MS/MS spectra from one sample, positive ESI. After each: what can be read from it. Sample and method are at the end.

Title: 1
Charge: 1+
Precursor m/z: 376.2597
57.0704 [121] <C4H9+>
73.9974 [6]
126.0553 [11] <C6H8NO2+>
209.1292 [77] <C11H17N2O2+>
218.1289 [12] <C12H16N3O+>
219.1132 [9] <C12H15N2O2+>
275.1760 [36] <C16H23N2O2+>
292.2015 [68] <C16H26N3O2+ loss of C5H8O>
293.1864 [90] <C16H25N2O3+ loss of C5H9N>
302.1862 [184] <C17H24N3O2+ loss of C4H10O>
303.1901 [9]
305.2942 [6]
358.2482 [15] <C21H32N3O2+ loss of H2O>
376.2601 [1000] <C21H34N3O3+ precursor>
$$$$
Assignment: [M+H]+ of C21H33N3O3, probably CC(C)(C)C(=O)Nc1cc(NC(=O)C(C)(C)C)cc(NC(=O)C(C)(C)C)c1. Confidence 0.76. It comes off at 5.2 min.
Ranked candidates for C21H33N3O3 [M+H]+: CC(C)(C)C(=O)Nc1cc(NC(=O)C(C)(C)C)cc(NC(=O)C(C)(C)C)c1: 0.76; none of these: 0.24

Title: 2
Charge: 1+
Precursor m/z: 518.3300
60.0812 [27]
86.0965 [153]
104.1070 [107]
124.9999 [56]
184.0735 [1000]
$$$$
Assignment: Tentative formulas, best first: C24H49NNaO9+ (83% of fragment height). If right, neutral C24H49NO9, [M+Na]+. If C24H49NNaO9+: main product ions: 104.1070 C5H14NO+, 86.0965 C5H12N+. It comes off at 5.6 min.

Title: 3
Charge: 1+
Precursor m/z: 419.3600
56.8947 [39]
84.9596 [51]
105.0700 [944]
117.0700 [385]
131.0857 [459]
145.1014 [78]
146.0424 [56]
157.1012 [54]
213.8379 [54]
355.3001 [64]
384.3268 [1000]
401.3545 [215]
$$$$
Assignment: Fragments with one fitting formula: 157.1012 C12H13+, 145.1014 C11H13+, 131.0857 C10H11+, 117.0700 C9H9+, 105.0700 C8H9+. It comes off at 5.4 min.

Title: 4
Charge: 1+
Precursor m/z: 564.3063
52.8952 [38]
53.9477 [32]
86.0967 [190] <C5H12N+>
104.1071 [1000] <C5H14NO+>
106.0259 [42] <C4H5NNaO+>
146.9818 [198] <C2H5NaO4P+>
251.8041 [46]
254.1658 [40]
255.7874 [42]
505.2332 [415] <C25H39NaO7P+ loss of C3H9N>
534.3810 [51]
564.3073 [51] <C28H48NNaO7P+ precursor>
$$$$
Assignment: Tentatively the lipid LPC 20:5 (C28H48NO7P, [M+Na]+). Confidence 0.66. It comes off at 5.7 min.

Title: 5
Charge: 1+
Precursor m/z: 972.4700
55.0547 [177] <C4H7+>
56.0501 [48] <C3H6N+>
60.0449 [55] <C2H6NO+>
70.0655 [457] <C4H8N+>
72.0811 [1000] <C4H10N+>
74.0602 [131] <C3H8NO+>
84.0446 [525] <C4H6NO+>
84.0810 [935] <C5H10N+>
86.0966 [934] <C5H12N+>
90.0551 [52] <C3H8NO2+>
91.0543 [62] <C7H7+>
101.0710 [53] <C4H9N2O+>
102.0551 [182] <C4H8NO2+>
104.0526 [46] <C4H10NS+>
110.0716 [181] <C5H8N3+>
119.0495 [49] <C8H7O+>
120.0809 [819] <C8H10N+>
121.0843 [46]
129.1023 [960] <C6H13N2O+>
136.0758 [767] <C8H10NO+>
137.0793 [57]
143.0819 [48] <C6H11N2O2+>
183.1134 [51]
183.1500 [45] <C10H19N2O+>
187.1085 [49] <C8H15N2O3+>
226.1185 [44] <C10H16N3O3+>
228.1715 [48] <C11H22N3O2+>
253.1188 [47]
$$$$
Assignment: Best ion formula, uncertain: C40H71N9NaO15S+. This ion alone may not settle the call. Confidence 0.60. It comes off at 4.5 min.

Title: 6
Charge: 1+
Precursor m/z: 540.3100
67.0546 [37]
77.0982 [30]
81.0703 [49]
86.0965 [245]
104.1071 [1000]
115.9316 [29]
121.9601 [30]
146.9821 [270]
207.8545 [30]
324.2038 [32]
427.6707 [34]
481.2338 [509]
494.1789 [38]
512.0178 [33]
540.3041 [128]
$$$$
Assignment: Fragments with one fitting formula: 104.1071 C5H14NO+, 86.0965 C5H12N+. It comes off at 5.6 min.

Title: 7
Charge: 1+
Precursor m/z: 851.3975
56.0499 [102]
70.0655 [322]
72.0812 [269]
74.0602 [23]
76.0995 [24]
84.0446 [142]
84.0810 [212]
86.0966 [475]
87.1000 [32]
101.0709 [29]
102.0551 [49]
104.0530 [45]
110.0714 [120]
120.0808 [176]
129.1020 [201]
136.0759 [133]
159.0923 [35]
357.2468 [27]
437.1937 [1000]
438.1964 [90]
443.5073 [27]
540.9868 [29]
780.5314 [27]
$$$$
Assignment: Fragments with one fitting formula: 136.0759 C8H10NO+, 120.0808 C8H10N+, 110.0714 C5H8N3+, 86.0966 C5H12N+, 84.0810 C5H10N+, 84.0446 C4H6NO+, 72.0812 C4H10N+, 70.0655 C4H8N+, 56.0499 C3H6N+. It comes off at 5.5 min.

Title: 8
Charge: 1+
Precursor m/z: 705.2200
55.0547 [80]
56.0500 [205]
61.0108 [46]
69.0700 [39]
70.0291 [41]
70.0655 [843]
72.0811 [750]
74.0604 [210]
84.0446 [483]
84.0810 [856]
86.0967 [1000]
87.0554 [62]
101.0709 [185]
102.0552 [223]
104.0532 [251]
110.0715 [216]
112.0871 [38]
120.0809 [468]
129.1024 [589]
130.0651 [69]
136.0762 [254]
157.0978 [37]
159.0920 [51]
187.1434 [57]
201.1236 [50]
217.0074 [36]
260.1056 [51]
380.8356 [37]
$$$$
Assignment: Fragments with one fitting formula: 159.0920 C10H11N2+, 136.0762 C8H10NO+, 130.0651 C9H8N+, 129.1024 C6H13N2O+, 120.0809 C8H10N+, 110.0715 C5H8N3+, 102.0552 C4H8NO2+, 101.0709 C4H9N2O+, 87.0554 C3H7N2O+, 86.0967 C5H12N+, 84.0810 C5H10N+, 84.0446 C4H6NO+, 74.0604 C3H8NO+, 72.0811 C4H10N+, 70.0655 C4H8N+, 56.0500 C3H6N+, 55.0547 C4H7+. Tentative formulas, best first: C38H33N4O10+ (93% of fragment height). It comes off at 5.4 min.

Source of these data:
Source: Mus musculus
Mass spectrometer: Q Exactive
Method: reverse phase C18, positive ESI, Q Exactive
Extract: methanol-water (1:1)
Project: ABX 3D Mouse Plates 1-16
